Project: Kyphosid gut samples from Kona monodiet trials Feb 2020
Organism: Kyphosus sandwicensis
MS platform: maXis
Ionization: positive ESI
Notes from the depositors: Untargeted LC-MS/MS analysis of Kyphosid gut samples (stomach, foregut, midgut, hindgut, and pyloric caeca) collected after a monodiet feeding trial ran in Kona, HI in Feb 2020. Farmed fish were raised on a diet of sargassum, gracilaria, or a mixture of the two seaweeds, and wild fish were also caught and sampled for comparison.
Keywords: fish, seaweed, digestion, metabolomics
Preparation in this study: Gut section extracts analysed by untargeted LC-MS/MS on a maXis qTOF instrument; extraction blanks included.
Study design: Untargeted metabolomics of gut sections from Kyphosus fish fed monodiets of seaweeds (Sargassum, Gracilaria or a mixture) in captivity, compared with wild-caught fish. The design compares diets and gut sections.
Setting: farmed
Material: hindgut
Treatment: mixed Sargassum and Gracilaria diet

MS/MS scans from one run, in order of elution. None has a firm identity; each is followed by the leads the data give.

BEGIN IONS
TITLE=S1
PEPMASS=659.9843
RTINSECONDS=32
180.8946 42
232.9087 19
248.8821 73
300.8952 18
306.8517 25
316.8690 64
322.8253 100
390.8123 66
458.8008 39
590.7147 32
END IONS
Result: Reads as inorganic or metal-containing ion. Estimated probability 0.80.

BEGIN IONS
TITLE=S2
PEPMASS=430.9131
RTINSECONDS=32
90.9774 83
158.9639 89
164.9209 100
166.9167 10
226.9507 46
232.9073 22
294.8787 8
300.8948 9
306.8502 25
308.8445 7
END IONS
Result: Reads as inorganic or metal-containing ion. Estimated probability 0.80.

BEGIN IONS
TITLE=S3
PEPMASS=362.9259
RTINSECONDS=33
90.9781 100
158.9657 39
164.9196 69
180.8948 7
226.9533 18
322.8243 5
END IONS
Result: Reads as inorganic or metal-containing ion. Estimated probability 0.80.
